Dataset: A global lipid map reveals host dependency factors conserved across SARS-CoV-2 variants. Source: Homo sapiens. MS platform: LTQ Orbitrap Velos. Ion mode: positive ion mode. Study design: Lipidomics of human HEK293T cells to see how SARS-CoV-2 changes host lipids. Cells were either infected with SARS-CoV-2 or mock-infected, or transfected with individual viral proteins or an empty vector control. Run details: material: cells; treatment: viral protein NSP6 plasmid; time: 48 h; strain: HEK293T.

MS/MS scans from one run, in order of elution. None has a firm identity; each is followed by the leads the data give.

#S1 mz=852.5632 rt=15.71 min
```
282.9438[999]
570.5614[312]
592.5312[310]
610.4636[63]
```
Best ion formula, uncertain: C43H83NO13P+. A better scan would help confirm this.

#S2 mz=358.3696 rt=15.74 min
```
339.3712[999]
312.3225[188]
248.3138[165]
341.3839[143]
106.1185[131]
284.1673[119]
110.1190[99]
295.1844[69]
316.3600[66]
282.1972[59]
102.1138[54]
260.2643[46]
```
Best ion formula, uncertain: C22H48NO2+. Some main peaks are unassigned, so the spectrum may be mixed.

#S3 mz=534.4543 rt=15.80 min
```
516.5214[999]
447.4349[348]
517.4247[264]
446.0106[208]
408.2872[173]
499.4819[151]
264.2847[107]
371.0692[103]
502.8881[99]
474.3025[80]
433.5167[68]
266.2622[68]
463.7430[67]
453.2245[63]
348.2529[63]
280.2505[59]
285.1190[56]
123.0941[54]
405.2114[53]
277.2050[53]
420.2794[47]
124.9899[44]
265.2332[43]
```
Best ion formula, uncertain: C33H60NO4+. A better scan would help confirm this. Some main peaks are unassigned, so the spectrum may be mixed.

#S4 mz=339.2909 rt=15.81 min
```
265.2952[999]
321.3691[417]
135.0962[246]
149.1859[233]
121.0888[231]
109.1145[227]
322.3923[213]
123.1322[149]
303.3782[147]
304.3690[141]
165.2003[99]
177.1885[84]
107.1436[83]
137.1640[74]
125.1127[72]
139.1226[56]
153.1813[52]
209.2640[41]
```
Best ion formula, uncertain: C21H39O3+. A better scan would help confirm this. Some main peaks are unassigned, so the spectrum may be mixed.

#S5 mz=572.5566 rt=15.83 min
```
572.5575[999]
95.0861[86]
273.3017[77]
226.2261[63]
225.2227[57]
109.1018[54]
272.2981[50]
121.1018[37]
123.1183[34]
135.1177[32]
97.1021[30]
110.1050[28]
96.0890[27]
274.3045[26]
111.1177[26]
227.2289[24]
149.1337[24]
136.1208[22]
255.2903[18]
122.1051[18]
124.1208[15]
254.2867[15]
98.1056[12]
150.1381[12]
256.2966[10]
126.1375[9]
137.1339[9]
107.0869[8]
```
Fragments with one fitting formula: 149.1337 C11H17+, 135.1177 C10H15+, 121.1018 C9H13+, 111.1177 C8H15+, 109.1018 C8H13+, 97.1021 C7H13+, 95.0861 C7H11+. No confident formula. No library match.

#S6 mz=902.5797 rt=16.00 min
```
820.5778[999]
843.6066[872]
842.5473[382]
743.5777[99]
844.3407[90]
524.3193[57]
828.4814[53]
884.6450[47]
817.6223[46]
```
Best ion formula, uncertain: C47H85NO13P+. A better scan would help confirm this.

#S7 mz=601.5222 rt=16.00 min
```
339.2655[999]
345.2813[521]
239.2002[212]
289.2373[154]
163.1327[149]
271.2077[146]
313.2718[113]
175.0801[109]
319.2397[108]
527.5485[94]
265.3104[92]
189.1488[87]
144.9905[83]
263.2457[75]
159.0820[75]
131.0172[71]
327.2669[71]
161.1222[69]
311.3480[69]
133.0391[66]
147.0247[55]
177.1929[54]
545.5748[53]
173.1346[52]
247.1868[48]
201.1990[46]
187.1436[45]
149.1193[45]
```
Best ion formula, uncertain: C39H69O4+.

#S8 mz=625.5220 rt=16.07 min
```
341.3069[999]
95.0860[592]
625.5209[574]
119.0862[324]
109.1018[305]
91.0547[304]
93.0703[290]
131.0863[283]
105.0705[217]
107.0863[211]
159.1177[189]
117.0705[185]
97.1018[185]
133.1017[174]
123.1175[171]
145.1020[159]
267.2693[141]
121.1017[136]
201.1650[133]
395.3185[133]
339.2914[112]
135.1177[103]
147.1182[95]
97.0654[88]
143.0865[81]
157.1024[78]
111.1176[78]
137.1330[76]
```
Best ion formula, uncertain: C41H69O4+.
Annotated peaks: 91.0547 C7H7+; 93.0703 C7H9+; 95.0860 C7H11+; 97.0654 C6H9O+; 97.1018 C7H13+; 105.0705 C8H9+; 107.0863 C8H11+; 109.1018 C8H13+; 111.1176 C8H15+; 117.0705 C9H9+; 119.0862 C9H11+; 121.1017 C9H13+; 123.1175 C9H15+; 131.0863 C10H11+; 133.1017 C10H13+; 135.1177 C10H15+; 137.1330 C10H17+; 143.0865 C11H11+; 145.1020 C11H13+; 147.1182 C11H15+; 157.1024 C12H13+; 159.1177 C12H15+; 201.1650 C15H21+; 267.2693 C18H35O+; 339.2914 C21H39O3+; 341.3069 C21H41O3+; 395.3185 C24H43O4+; 625.5209 C41H69O4+ (precursor)

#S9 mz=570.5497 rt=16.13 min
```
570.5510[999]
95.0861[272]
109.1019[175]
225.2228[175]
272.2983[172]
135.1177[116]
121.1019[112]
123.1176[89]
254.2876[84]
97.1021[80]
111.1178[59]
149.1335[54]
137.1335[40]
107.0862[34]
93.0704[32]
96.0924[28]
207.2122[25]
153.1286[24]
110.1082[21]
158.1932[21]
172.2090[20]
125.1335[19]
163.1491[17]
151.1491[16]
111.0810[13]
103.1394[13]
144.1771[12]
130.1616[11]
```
Fragments with one fitting formula: 163.1491 C12H19+, 153.1286 C10H17O+, 151.1491 C11H19+, 149.1335 C11H17+, 137.1335 C10H17+, 135.1177 C10H15+, 125.1335 C9H17+, 123.1176 C9H15+, 121.1019 C9H13+, 111.1178 C8H15+, 109.1019 C8H13+, 107.0862 C8H11+, 97.1021 C7H13+, 95.0861 C7H11+, 93.0704 C7H9+. Candidate ion formulas, none certain: C35H72NO4+ (75% of fragment height). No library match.

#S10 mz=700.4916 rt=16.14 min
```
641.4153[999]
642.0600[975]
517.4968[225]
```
Best ion formula, uncertain: C36H72NNaO8P+. A better scan would help confirm this.

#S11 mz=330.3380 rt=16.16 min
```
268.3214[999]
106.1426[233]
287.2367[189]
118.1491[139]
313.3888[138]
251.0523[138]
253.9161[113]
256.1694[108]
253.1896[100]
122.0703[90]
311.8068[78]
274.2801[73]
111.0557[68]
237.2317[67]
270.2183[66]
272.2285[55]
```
Best ion formula, uncertain: C20H44NO2+. Some main peaks are unassigned, so the spectrum may be mixed.

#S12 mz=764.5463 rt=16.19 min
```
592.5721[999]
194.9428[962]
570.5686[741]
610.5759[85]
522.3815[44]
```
Best ion formula, uncertain: C40H79NO10P+.

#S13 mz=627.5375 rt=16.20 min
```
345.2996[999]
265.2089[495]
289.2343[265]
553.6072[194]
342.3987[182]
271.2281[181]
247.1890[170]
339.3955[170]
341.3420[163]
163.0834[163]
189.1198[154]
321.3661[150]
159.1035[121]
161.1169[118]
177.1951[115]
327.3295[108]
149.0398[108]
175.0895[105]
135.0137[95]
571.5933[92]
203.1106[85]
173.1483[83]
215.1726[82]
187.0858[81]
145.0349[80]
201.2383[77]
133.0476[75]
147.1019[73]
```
Best ion formula, uncertain: C41H71O4+.

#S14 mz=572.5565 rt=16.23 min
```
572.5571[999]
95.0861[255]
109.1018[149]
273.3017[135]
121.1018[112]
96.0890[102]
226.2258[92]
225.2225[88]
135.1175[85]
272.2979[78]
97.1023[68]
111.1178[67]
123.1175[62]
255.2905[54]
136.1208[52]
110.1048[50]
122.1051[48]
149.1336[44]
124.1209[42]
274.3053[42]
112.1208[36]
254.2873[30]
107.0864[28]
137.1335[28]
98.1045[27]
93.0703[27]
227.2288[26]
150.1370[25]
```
Fragments with one fitting formula: 149.1336 C11H17+, 137.1335 C10H17+, 135.1175 C10H15+, 123.1175 C9H15+, 121.1018 C9H13+, 111.1178 C8H15+, 109.1018 C8H13+, 107.0864 C8H11+, 97.1023 C7H13+, 95.0861 C7H11+, 93.0703 C7H9+. No confident formula. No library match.

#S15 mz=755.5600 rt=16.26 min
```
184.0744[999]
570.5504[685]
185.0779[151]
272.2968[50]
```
Candidate ion formulas, none certain: C45H75N2O7+ (77% of fragment height). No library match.

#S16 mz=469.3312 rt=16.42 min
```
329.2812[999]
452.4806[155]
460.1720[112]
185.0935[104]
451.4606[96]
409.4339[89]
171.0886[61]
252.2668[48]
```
Best ion formula, uncertain: C28H46NaO4+. A better scan would help confirm this.

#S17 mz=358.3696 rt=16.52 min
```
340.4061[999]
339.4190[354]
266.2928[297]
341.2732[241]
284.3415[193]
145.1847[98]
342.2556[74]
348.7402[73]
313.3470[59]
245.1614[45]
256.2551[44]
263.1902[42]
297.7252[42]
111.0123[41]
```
Best ion formula, uncertain: C22H48NO2+. Some main peaks are unassigned, so the spectrum may be mixed.

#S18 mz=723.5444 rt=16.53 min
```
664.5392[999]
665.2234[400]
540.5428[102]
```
The ion is C39H77N2NaO6P+. A better scan would help confirm this.

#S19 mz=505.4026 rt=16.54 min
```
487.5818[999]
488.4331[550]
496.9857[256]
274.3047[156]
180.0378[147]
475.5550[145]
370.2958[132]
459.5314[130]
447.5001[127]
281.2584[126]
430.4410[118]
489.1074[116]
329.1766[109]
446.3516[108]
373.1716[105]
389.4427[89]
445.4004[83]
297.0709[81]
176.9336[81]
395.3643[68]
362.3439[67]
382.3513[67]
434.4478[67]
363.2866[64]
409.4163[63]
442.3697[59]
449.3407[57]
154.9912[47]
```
Best ion formula, uncertain: C30H53N2O4+. A better scan would help confirm this.
